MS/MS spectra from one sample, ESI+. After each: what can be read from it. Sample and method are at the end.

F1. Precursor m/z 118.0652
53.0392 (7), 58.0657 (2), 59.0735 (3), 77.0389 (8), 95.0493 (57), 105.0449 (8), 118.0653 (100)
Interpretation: Ion formula probably C8H8N+. tR 86 s.

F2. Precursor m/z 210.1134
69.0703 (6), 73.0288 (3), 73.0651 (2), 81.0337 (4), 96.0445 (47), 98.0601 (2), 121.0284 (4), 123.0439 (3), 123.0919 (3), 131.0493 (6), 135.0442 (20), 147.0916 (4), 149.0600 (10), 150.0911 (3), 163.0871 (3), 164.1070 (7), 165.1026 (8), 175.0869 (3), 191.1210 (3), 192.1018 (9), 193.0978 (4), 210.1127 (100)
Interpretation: Ion formula C11H16NO3+; adduct and structure open. A better scan would help confirm this. Estimated probability 0.92. tR 90 s.

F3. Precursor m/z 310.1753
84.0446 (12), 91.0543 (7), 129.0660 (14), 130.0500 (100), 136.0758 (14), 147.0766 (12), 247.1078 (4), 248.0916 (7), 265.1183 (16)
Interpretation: Ion formula probably C15H24N3O4+. Likely class: Carboxylic acids and derivatives. Estimated probability 0.89. tR 93 s.

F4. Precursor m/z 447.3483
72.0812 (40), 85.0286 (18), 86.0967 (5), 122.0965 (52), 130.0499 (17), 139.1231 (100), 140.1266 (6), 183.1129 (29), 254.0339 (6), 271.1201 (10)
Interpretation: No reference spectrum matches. No confident formula. By mass alone: 139.1231 C8H15N2+, 130.0499 C5H8NO3+, 122.0965 C8H12N+, 86.0967 C5H12N+, 85.0286 C4H5O2+, 72.0812 C4H10N+. tR 95 s.

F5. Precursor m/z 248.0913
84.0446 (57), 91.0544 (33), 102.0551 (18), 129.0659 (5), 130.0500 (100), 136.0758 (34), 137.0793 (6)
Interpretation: Fragments: 136.0758 C8H10NO+, 130.0500 C5H8NO3+, 102.0551 C4H8NO2+, 91.0544 C7H7+, 84.0446 C4H6NO+. [M+H-H2O]+ of C13H15NO5; a weak lead is N-Phenylacetylglutamic acid, O=C(O)CCC(NC(=O)Cc1ccccc1)C(=O)O or something close to it. Estimated probability 0.63. tR 96 s.
Ranked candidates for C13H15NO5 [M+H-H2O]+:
N-Phenylacetylglutamic acid, O=C(O)CCC(NC(=O)Cc1ccccc1)C(=O)O (0.45)
something else (0.55)

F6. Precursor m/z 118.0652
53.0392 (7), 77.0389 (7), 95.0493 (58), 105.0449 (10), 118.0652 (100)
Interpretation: Peaks explained: 77.0389 C6H5+, 53.0392 C4H5+. Ion formula probably C8H8N+. tR 96 s.

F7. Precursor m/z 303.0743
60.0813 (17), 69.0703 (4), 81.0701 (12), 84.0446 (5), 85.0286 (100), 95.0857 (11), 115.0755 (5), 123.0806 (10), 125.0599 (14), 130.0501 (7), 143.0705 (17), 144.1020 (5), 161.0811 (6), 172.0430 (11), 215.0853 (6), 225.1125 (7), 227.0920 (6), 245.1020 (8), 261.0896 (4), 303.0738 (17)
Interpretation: Likely Phenylacetylglutamine, NC(=O)CCC(NC(=O)Cc1ccccc1)C(=O)O (C13H16N2O4, [M+K]+). This ion alone may not settle the call. Estimated probability 0.86. tR 96 s.

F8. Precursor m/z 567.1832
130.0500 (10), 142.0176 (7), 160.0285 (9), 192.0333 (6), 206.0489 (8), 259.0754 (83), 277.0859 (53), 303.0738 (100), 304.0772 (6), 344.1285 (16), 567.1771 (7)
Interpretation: C26H35N2O8S2+; most likely C13H17NO4S as [2M+H]+. No structure assigned. Likely class: Carboxylic acids and derivatives. This ion alone may not settle the call. Estimated probability 0.82. tR 99 s.

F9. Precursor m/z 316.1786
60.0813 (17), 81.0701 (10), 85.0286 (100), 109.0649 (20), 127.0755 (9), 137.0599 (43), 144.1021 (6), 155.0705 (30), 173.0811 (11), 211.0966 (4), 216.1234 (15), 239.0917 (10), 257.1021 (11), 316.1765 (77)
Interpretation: Main product ions: 155.0705 C8H11O3+, 137.0599 C8H9O2+, 109.0649 C7H9O+, 85.0286 C4H5O2+. C15H26NO6+; most likely C15H25NO6 as [M+H]+. No structure assigned. Estimated probability 0.73. tR 100 s.

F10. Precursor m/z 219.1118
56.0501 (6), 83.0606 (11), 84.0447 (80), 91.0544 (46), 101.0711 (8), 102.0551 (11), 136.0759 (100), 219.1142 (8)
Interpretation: C12H15N2O2+; most likely C12H14N2O2 as [M+H]+. No structure assigned. Estimated probability 0.86. tR 102 s.

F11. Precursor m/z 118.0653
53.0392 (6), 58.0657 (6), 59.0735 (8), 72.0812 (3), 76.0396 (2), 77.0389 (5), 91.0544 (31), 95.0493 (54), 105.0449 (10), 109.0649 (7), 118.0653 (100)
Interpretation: Ion formula C8H8N+; adduct and structure open. tR 106 s.

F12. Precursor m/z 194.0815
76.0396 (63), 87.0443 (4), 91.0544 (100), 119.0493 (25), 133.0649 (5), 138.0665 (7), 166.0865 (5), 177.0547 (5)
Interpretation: Main product ions: 91.0544 C7H7+, 76.0396 C2H6NO2+. Likely Phenylacetylglycine, O=C(O)CNC(=O)Cc1ccccc1 (C10H11NO3, [M+H]+). Estimated probability 0.88. tR 106 s.
Ranked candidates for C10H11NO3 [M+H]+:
Phenylacetylglycine, O=C(O)CNC(=O)Cc1ccccc1 (0.88)
something else (0.12)

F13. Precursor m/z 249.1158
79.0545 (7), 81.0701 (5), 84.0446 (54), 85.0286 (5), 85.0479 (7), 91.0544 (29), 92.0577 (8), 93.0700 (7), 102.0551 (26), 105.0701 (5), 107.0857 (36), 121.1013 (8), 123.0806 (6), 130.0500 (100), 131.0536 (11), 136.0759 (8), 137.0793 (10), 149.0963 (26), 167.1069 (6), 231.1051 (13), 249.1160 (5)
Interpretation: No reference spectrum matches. No confident formula. Losses from the precursor: H2O to 231.1051. By mass alone: 121.1013 C9H13+, 107.0857 C8H11+, 93.0700 C7H9+, 91.0544 C7H7+, 85.0286 C4H5O2+, 79.0545 C6H7+. tR 107 s.

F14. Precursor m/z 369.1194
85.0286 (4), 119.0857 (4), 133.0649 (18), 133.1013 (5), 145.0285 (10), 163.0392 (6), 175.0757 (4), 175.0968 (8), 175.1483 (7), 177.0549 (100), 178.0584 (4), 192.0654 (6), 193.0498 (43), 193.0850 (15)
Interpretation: Ion formula probably C17H21O9+. A better scan would help confirm this. Estimated probability 0.88. tR 110 s.
Ranked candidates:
5-(3'-hydroxyphenyl)-gamma-valerolactone-3'-O-glucuronide, O=C1CCC(Cc2cccc(OC3OC(C(=O)O)C(O)C(O)C3O)c2)O1 as [M+H]+ (0.15)
5-(4'-hydroxyphenyl)-gamma-valerolactone 4'-glucuronide, O=C1CCC(Cc2ccc(OC3OC(C(=O)O)C(O)C(O)C3O)cc2)O1 as [M+H]+ (0.07)
O=C(CCC(O)Cc1cccc(O)c1)OC1OC(C(=O)O)C(O)C(O)C1O as [M+H-H2O]+ (0.03)
something else (0.75)

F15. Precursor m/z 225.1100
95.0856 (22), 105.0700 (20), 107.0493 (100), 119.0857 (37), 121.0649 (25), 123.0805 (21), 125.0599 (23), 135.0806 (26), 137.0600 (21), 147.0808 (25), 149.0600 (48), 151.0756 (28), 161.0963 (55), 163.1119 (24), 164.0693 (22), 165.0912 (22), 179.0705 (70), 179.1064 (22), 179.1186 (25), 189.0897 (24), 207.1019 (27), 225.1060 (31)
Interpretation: C10H18NaO4+; most likely C10H18O4 as [M+Na]+. No structure assigned. This ion alone may not settle the call. Estimated probability 0.90. tR 117 s.

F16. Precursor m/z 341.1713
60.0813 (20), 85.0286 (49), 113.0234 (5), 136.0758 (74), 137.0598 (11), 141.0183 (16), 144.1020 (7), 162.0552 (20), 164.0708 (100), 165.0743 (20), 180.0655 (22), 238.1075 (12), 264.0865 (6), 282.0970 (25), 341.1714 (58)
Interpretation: Main product ions: 164.0708 C9H10NO2+, 136.0758 C8H10NO+, 85.0286 C4H5O2+. Ion formula probably C16H25N2O6+. Estimated probability 0.66. tR 118 s.

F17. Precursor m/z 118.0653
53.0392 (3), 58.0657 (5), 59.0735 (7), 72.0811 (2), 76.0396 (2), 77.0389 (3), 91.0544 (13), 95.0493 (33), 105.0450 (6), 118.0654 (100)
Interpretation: Fragments: 91.0544 C7H7+, 77.0389 C6H5+, 53.0392 C4H5+. Ion formula C8H8N+; adduct and structure open. Possibly formed in the source. tR 127 s.

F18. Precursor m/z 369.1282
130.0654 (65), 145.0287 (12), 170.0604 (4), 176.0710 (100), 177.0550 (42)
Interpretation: C16H21N2O8+; most likely C16H17NO8 as [M+NH4]+. No structure assigned. Estimated probability 0.78. tR 128 s.
Ranked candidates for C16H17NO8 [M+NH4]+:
Indolylacetylglucuronide, O=C(Cc1c[nH]c2ccccc12)OC1OC(C(=O)O)C(O)C(O)C1O (0.13)
O=C(O)Cc1cn(C2OC(C(=O)O)C(O)C(O)C2O)c2ccccc12 (in silico) (0.04)
something else (0.83)

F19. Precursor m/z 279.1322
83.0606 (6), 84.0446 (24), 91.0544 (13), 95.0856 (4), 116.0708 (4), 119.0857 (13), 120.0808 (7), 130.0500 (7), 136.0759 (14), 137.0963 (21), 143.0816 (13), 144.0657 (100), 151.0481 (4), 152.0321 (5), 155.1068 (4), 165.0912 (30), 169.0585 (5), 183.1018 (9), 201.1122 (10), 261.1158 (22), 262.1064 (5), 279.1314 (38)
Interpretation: C12H20N2NaO4+; most likely C12H20N2O4 as [M+Na]+. No structure assigned. Likely class: Carboxylic acids and derivatives. A better scan would help confirm this. Estimated probability 0.89. tR 133 s.

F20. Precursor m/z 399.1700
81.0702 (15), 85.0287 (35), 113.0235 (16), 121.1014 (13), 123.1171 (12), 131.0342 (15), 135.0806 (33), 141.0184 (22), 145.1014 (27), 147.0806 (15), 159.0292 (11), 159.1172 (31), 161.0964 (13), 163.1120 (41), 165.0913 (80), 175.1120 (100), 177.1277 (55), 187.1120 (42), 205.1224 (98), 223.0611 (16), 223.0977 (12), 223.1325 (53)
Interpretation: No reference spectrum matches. Tentative formulas, best first: C17H27N4O5S+, score 0.24. By mass alone: 163.1120 C11H15O+, 159.1172 C12H15+, 145.1014 C11H13+, 135.0806 C9H11O+, 121.1014 C9H13+, 113.0235 C5H5O3+, 85.0287 C4H5O2+, 81.0702 C6H9+. tR 135 s.

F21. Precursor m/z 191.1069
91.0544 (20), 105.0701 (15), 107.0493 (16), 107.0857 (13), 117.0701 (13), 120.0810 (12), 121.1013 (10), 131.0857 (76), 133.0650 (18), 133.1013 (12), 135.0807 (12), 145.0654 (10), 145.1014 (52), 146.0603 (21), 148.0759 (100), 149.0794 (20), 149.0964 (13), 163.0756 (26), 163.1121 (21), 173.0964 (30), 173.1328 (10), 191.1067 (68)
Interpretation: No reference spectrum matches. No confident formula. Losses from the precursor: H2O to 173.0964, C2H4 to 163.0756, CH2O2 to 145.1014, C2H4O2 to 131.0857. By mass alone: 163.1121 C11H15O+, 149.0964 C10H13O+, 145.1014 C11H13+, 131.0857 C10H11+, 117.0701 C9H9+, 107.0493 C7H7O+, 105.0701 C8H9+, 91.0544 C7H7+. tR 139 s.

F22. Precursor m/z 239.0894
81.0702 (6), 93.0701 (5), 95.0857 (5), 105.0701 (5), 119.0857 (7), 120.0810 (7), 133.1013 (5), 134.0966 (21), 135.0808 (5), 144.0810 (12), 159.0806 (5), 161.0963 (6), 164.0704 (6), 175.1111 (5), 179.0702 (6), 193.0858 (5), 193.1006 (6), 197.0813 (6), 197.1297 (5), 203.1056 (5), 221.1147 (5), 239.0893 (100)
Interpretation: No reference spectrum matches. No confident formula. By mass alone: 144.0810 C10H10N+, 134.0966 C9H12N+, 120.0810 C8H10N+, 95.0857 C7H11+, 93.0701 C7H9+, 81.0702 C6H9+. tR 140 s.

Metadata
Sample origin: Homo sapiens
Mass spectrometer: Q Exactive
Study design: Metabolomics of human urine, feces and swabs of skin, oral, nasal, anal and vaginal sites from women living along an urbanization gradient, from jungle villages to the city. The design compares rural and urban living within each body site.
Clinical group: healthy
Material: urine
Method: C18 positive ESI, Q Exactive
Extract: methanol
Title: Amerindians UrbanizationGradient
